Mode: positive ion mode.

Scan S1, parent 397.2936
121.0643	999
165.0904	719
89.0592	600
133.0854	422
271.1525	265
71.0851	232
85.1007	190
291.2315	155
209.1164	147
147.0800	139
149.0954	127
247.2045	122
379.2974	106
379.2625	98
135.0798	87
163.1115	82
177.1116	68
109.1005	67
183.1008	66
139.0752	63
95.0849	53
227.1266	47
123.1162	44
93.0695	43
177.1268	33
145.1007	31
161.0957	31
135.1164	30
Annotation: Tentative formulas, best first: C23H41O5+ (93% of fragment height). The first would be C23H40O5 as [M+H]+. Assuming C23H41O5+: peaks explained: 291.2315 C19H31O2+, 271.1525 C14H23O5+, 247.2045 C17H27O+, 227.1266 C12H19O4+, 209.1164 C12H17O3+, 183.1008 C10H15O3+, 165.0904 C10H13O2+, 163.1115 C11H15O+, 149.0954 C10H13O+, 147.0800 C10H11O+, 139.0752 C8H11O2+, 135.0798 C9H11O+, 123.1162 C9H15+, 121.0643 C8H9O+, 109.1005 C8H13+, 95.0849 C7H11+, 93.0695 C7H9+, 85.1007 C6H13+, 71.0851 C5H11+. It comes off at 10.0 min.

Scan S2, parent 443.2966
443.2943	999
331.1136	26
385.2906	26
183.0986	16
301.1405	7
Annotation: Ion formula probably C22H44NaO7+. This scan alone may not settle the call. Confidence 0.79. It comes off at 10.0 min.
Annotated peaks: 183.0986: C8H16NaO3+; 385.2906: C20H42NaO5+ (loss of C2H2O2); 443.2943: C22H44NaO7+ (precursor)

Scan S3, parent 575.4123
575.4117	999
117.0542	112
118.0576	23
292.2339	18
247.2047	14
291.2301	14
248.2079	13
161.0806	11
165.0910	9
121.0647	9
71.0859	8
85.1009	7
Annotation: Likely formula C29H60O9 ([M+Na]+, ion C29H60NaO9+). This ion alone may not settle the call. Confidence 0.82. It comes off at 10.3 min.
Annotated peaks: 71.0859: C5H11+; 85.1009: C6H13+; 117.0542: C5H9O3+; 121.0647: C8H9O+; 161.0806: C7H13O4+; 165.0910: C10H13O2+; 247.2047: C17H27O+; 291.2301: C19H31O2+; 575.4117: C29H60NaO9+ (precursor)

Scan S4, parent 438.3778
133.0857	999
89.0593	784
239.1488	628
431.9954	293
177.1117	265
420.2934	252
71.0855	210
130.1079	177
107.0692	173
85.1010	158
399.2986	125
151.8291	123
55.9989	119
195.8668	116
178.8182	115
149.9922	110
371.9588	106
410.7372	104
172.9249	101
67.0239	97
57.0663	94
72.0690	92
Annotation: [M+NH4]+ of C23H48O6; a weak lead is 2-[2-[2-[2-(2-tridecoxyethoxy)ethoxy]ethoxy]ethoxy]ethanol, CCCCCCCCCCCCCOCCOCCOCCOCCOCCO or something close to it. Confidence 0.51. It comes off at 10.4 min.
Annotated peaks: 71.0855: C5H11+; 85.1010: C6H13+; 107.0692: C4H11O3+; 239.1488: C10H23O6+
Candidates for C23H48O6 [M+NH4]+, with the chance of each: 2-[2-[2-[2-(2-tridecoxyethoxy)ethoxy]ethoxy]ethoxy]ethanol, CCCCCCCCCCCCCOCCOCCOCCOCCOCCO (37%); CCCCCCCCC(CCCC)OCCOCCOCCOCCOCCO (5%); CCCCCCCC(CCCCC)OCCOCCOCCOCCOCCO (5%); CCCCCCCCCC(CCC)OCCOCCOCCOCCOCCO (3%); not listed (50%)

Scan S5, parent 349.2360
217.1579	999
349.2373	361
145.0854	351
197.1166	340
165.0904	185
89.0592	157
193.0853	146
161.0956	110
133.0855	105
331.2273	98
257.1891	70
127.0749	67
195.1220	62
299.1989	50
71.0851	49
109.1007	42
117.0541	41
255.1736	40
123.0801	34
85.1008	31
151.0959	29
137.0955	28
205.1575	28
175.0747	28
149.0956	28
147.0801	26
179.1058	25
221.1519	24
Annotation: Tentatively COC(=O)CC1(C)CCC2(O1)C(C)=CC(=O)C1C(C)(C)CCCC12C (C21H32O4, [M+H]+). Class: Prenol lipids. Confidence 0.59. It comes off at 9.8 min.
Annotated peaks: 71.0851: C5H11+; 109.1007: C8H13+; 117.0541: C5H9O3+; 127.0749: C7H11O2+; 145.0854: C7H13O3+; 161.0956: C11H13O+; 165.0904: C10H13O2+; 193.0853: C11H13O3+; 197.1166: C11H17O3+; 217.1579: C15H21O+; 257.1891: C18H25O+ (loss of C3H8O3); 299.1989: C20H27O2+ (loss of CH6O2); 349.2373: C21H33O4+ (precursor)
Candidates for C21H32O4 [M+H]+, with the chance of each: COC(=O)CC1(C)CCC2(O1)C(C)=CC(=O)C1C(C)(C)CCCC12C (59%); not listed (41%)

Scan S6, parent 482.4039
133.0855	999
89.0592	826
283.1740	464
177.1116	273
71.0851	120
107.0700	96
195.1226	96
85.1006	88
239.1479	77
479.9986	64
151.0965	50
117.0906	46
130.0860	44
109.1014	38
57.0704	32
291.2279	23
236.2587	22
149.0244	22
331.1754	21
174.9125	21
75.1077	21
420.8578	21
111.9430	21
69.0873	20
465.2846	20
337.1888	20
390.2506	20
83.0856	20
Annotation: Likely formula C25H52O7 ([M+NH4]+, ion C25H56NO7+). Class: Organooxygen compounds. Confidence 0.87. It comes off at 10.3 min.
Annotated peaks: 71.0851: C5H11+; 85.1006: C6H13+; 107.0700: C4H11O3+; 117.0906: C6H13O2+; 151.0965: C6H15O4+; 195.1226: C8H19O5+; 239.1479: C10H23O6+; 283.1740: C12H27O7+
Candidates for C25H52O7 [M+NH4]+, with the chance of each: CCCCCCCCCCCCCOCCOCCOCCOCCOCCOCCO (27%); CCCCCCCCCCCC(C)OCCOCCOCCOCCOCCOCCO (in silico) (8%); not listed (65%)

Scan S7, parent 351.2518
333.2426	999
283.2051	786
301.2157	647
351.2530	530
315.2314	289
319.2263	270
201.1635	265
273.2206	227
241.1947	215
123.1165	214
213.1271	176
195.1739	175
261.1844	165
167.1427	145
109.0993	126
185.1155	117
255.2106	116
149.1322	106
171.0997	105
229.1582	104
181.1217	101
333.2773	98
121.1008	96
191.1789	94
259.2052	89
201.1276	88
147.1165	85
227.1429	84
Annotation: Likely formula C21H34O4 ([M+H]+, ion C21H35O4+). Class: Prenol lipids. Confidence 0.94. It comes off at 10.0 min.
Annotated peaks: 121.1008: C9H13+; 123.1165: C9H15+; 147.1165: C11H15+; 149.1322: C11H17+; 167.1427: C11H19O+; 181.1217: C11H17O2+; 185.1155: C10H17O3+; 191.1789: C14H23+; 195.1739: C13H23O+; 201.1635: C15H21+; 241.1947: C18H25+; 255.2106: C19H27+ (loss of C2H8O4); 259.2052: C18H27O+ (loss of C3H8O3); 261.1844: C17H25O2+ (loss of C4H10O2); 273.2206: C19H29O+ (loss of C2H6O3); 283.2051: C20H27O+ (loss of CH8O3); 301.2157: C20H29O2+ (loss of CH6O2); 315.2314: C21H31O2+ (loss of 2 H2O); 319.2263: C20H31O3+ (loss of CH4O); 351.2530: C21H35O4+ (precursor)

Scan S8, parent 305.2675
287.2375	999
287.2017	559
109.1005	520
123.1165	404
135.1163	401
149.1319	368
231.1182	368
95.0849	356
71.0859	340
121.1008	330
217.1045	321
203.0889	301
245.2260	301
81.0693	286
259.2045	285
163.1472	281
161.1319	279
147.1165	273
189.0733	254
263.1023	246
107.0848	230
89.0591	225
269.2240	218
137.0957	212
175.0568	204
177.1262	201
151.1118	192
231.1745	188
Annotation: The ion is C17H37O4+. This scan alone may not settle the call. It comes off at 9.8 min.

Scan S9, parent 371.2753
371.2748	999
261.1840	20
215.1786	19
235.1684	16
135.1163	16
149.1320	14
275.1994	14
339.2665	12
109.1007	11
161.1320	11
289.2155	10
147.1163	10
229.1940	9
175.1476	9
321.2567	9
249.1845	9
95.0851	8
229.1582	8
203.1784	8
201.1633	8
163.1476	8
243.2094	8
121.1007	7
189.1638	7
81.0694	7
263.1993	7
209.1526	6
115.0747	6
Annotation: Likely formula C19H40O5 ([M+Na]+, ion C19H40NaO5+). This ion alone may not settle the call. Confidence 0.86. It comes off at 9.8 min.
Annotated peaks: 81.0694: C6H9+; 95.0851: C7H11+; 109.1007: C8H13+; 115.0747: C6H11O2+; 121.1007: C9H13+; 135.1163: C10H15+; 147.1163: C11H15+; 149.1320: C11H17+; 161.1320: C12H17+; 163.1476: C12H19+; 175.1476: C13H19+; 189.1638: C14H21+; 201.1633: C15H21+; 203.1784: C15H23+; 215.1786: C16H23+; 229.1940: C17H25+; 243.2094: C18H27+; 371.2748: C19H40NaO5+ (precursor)

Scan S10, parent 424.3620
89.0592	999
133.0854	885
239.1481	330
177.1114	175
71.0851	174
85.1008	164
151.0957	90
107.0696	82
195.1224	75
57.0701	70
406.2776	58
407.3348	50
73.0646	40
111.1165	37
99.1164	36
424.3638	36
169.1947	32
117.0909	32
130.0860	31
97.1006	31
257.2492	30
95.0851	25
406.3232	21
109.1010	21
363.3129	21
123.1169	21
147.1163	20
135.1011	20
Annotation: Likely Laureth-5, CCCCCCCCCCCCOCCOCCOCCOCCOCCO or a close isomer (C22H46O6, [M+NH4]+). Confidence 0.80. It comes off at 10.2 min.
Annotated peaks: 57.0701: C4H9+; 71.0851: C5H11+; 73.0646: C4H9O+; 85.1008: C6H13+; 107.0696: C4H11O3+; 151.0957: C6H15O4+; 195.1224: C8H19O5+; 239.1481: C10H23O6+; 407.3348: C22H47O6+ (loss of NH3); 424.3638: C22H50NO6+ (precursor)
Candidates for C22H46O6 [M+NH4]+, with the chance of each: Laureth-5, CCCCCCCCCCCCOCCOCCOCCOCCOCCO (80%); not listed (20%)

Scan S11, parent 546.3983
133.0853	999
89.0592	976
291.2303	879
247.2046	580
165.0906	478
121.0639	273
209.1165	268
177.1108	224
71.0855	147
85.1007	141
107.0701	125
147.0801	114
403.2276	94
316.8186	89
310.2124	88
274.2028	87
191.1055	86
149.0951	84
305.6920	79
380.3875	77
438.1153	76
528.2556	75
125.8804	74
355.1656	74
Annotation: [M+NH4]+ of C29H52O8; a weak lead is CCCCCCCCCc1ccc(OCCOCCOCCOCCOCCOCCOCCO)cc1 or something close to it. Confidence 0.52. It comes off at 9.9 min.
Annotated peaks: 71.0855: C5H11+; 85.1007: C6H13+; 107.0701: C4H11O3+; 121.0639: C8H9O+; 147.0801: C10H11O+; 149.0951: C10H13O+; 165.0906: C10H13O2+; 191.1055: C12H15O2+; 209.1165: C12H17O3+; 247.2046: C17H27O+; 291.2303: C19H31O2+; 380.3875: C25H50NO+
Candidates for C29H52O8 [M+NH4]+, with the chance of each: CCCCCCCCCc1ccc(OCCOCCOCCOCCOCCOCCOCCO)cc1 (21%); CCCCCCC(C)(C)c1ccc(OCCOCCOCCOCCOCCOCCOCCO)cc1 (18%); not listed (61%)

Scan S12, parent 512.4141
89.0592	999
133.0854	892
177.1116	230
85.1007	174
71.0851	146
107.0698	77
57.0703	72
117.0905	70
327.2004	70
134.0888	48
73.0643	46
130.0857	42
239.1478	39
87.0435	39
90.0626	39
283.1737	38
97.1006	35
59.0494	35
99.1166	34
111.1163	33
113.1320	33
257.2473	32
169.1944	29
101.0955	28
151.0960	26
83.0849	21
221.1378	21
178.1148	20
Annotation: [M+NH4]+ of C26H54O8; a weak lead is Dodecylheptaglycol, CCCCCCCCCCCCOCCOCCOCCOCCOCCOCCOCCO or something close to it. Confidence 0.68. It comes off at 10.1 min.
Annotated peaks: 57.0703: C4H9+; 71.0851: C5H11+; 73.0643: C4H9O+; 85.1007: C6H13+; 89.0592: C4H9O2+; 107.0698: C4H11O3+; 117.0905: C6H13O2+; 133.0854: C6H13O3+; 177.1116: C8H17O4+; 327.2004: C14H31O8+
Candidates for C26H54O8 [M+NH4]+, with the chance of each: Dodecylheptaglycol, CCCCCCCCCCCCOCCOCCOCCOCCOCCOCCOCCO (68%); not listed (32%)

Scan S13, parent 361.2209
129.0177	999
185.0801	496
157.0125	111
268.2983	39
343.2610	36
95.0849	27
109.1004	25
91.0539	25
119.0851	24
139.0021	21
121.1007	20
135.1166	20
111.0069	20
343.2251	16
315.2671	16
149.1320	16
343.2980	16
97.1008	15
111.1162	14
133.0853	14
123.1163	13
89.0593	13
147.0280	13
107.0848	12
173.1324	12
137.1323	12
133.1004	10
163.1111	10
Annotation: Likely Tributyl citrate, CCCCOC(=O)CC(O)(CC(=O)OCCCC)C(=O)OCCCC or a close isomer (C18H32O7, [M+H]+). Class: Carboxylic acids and derivatives. Confidence 0.83. It comes off at 9.7 min.
Annotated peaks: 129.0177: C5H5O4+; 157.0125: C6H5O5+; 185.0801: C9H13O4+
Candidates for C18H32O7 [M+H]+, with the chance of each: Tributyl citrate, CCCCOC(=O)CC(O)(CC(=O)OCCCC)C(=O)OCCCC (45%); tris(2-methylpropyl) 2-hydroxypropane-1,2,3-tricarboxylate, CC(C)COC(=O)CC(O)(CC(=O)OCC(C)C)C(=O)OCC(C)C (11%); 5-hexoxy-3-hexoxycarbonyl-3-hydroxy-5-oxopentanoic acid, CCCCCCOC(=O)CC(O)(CC(=O)O)C(=O)OCCCCCC (7%); CCCCCCOC(=O)CC(O)(CC(=O)OCCCCCC)C(=O)O (6%); tributyl 1-hydroxypropane-1,2,3-tricarboxylate, CCCCOC(=O)CC(C(=O)OCCCC)C(O)C(=O)OCCCC (5%); not listed (26%)

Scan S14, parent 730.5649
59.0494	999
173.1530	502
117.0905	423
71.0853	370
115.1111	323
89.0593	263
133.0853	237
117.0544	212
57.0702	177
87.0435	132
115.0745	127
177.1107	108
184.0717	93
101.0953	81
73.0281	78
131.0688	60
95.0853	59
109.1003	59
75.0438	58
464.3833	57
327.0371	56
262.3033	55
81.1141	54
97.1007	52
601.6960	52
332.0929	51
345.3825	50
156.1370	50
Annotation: Ion formula probably C37H80NO12+. Confidence 0.65. It comes off at 10.5 min.
Annotated peaks: 57.0702: C4H9+; 59.0494: C3H7O+; 71.0853: C5H11+; 73.0281: C3H5O2+; 75.0438: C3H7O2+; 87.0435: C4H7O2+; 89.0593: C4H9O2+; 95.0853: C7H11+; 97.1007: C7H13+; 101.0953: C6H13O+; 109.1003: C8H13+; 115.0745: C6H11O2+; 115.1111: C7H15O+; 117.0544: C5H9O3+; 117.0905: C6H13O2+; 131.0688: C6H11O3+; 133.0853: C6H13O3+; 156.1370: C9H18NO+; 173.1530: C10H21O2+; 177.1107: C8H17O4+

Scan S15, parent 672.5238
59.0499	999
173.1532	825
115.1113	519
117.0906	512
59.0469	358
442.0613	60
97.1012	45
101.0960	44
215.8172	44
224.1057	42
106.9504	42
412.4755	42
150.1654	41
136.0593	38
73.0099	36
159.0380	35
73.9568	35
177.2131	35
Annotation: Likely formula C34H70O11 ([M+NH4]+, ion C34H74NO11+). This scan alone may not settle the call. Confidence 0.92. It comes off at 10.3 min.
Annotated peaks: 59.0499: C3H7O+; 97.1012: C7H13+; 101.0960: C6H13O+; 115.1113: C7H15O+; 117.0906: C6H13O2+; 173.1532: C10H21O2+; 224.1057: C15H14NO+
Candidates for C34H70O11 [M+NH4]+, with the chance of each: CCCCOC(C)COC(C)COC(C)COC(C)COC(C)COC(C)COC(C)COC(C)COC(C)COC(C)CO (18%); CCCCOCC(C)OCC(C)OCC(C)OCC(C)OCC(C)OCC(C)OCC(C)OCC(C)OCC(C)OCC(C)O (in silico) (16%); not listed (66%)

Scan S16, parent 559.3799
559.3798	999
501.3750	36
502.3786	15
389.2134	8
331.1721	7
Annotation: [M+Na]+ of C28H56O9; a weak lead is CCCCCCCCCCCCCCOCCOCCOCCOCCOCCOCCOCC(=O)O or something close to it. Confidence 0.51. It comes off at 10.4 min.
Annotated peaks: 331.1721: C14H28NaO7+; 389.2134: C17H34NaO8+; 559.3798: C28H56NaO9+ (precursor)
Candidates for C28H56O9 [M+Na]+, with the chance of each: CCCCCCCCCCCCCCOCCOCCOCCOCCOCCOCCOCC(=O)O (41%); CCCCCCCCCCCCC(C)OCCOCCOCCOCCOCCOCCOCC(=O)O (5%); not listed (54%)

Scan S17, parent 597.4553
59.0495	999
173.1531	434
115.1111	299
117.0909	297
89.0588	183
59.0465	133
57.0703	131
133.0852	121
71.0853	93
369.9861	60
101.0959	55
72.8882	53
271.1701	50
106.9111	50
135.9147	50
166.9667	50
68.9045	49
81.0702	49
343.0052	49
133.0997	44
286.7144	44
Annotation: Likely formula C31H64O10 ([M+H]+, ion C31H65O10+). This scan alone may not settle the call. Confidence 0.91. It comes off at 10.1 min.
Annotated peaks: 57.0703: C4H9+; 59.0495: C3H7O+; 71.0853: C5H11+; 81.0702: C6H9+; 89.0588: C4H9O2+; 101.0959: C6H13O+; 115.1111: C7H15O+; 117.0909: C6H13O2+; 133.0852: C6H13O3+; 133.0997: C10H13+; 173.1531: C10H21O2+
Candidates for C31H64O10 [M+H]+, with the chance of each: CCCCCCCCCCCCCOCCOCCOCCOCCOCCOCCOCCOCCOCCO (16%); CCCCCCCCCCCOCC(C)OCC(C)OCCOCCOCCOCCOCCOCCOCCO (4%); CCCCCCCCCCOCC(C)OCC(C)OCC(C)OCCOCCOCCOCCOCCOCCO (3%); not listed (77%)

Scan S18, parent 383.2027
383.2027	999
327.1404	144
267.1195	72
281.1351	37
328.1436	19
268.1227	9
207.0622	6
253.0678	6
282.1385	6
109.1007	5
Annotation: Likely Tributyl citrate, CCCCOC(=O)CC(O)(CC(=O)OCCCC)C(=O)OCCCC (C18H32O7, [M+Na]+). Confidence 0.86. It comes off at 9.7 min.
Annotated peaks: 207.0622: C9H12NaO4+; 253.0678: C10H14NaO6+; 267.1195: C12H20NaO5+; 281.1351: C13H22NaO5+; 327.1404: C14H24NaO7+ (loss of C4H8); 383.2027: C18H32NaO7+ (precursor)
Candidates for C18H32O7 [M+Na]+, with the chance of each: Tributyl citrate, CCCCOC(=O)CC(O)(CC(=O)OCCCC)C(=O)OCCCC (86%); tris(2-methylpropyl) 2-hydroxypropane-1,2,3-tricarboxylate, CC(C)COC(=O)CC(O)(CC(=O)OCC(C)C)C(=O)OCC(C)C (6%); not listed (8%)

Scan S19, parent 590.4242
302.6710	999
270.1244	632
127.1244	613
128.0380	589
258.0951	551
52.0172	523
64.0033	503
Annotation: The ion is C31H60NO9+. This scan alone may not settle the call. It comes off at 9.9 min.

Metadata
Source given for the study: environmental samples
MS platform: LTQ Orbitrap Elite
Sample: method: LC-MS/MS positive mode, LTQ Orbitrap Elite; material: aerosol; site: Border Field; setting: coastal air; latitude and longitude as deposited: 32.54 N, 117.12 W
Data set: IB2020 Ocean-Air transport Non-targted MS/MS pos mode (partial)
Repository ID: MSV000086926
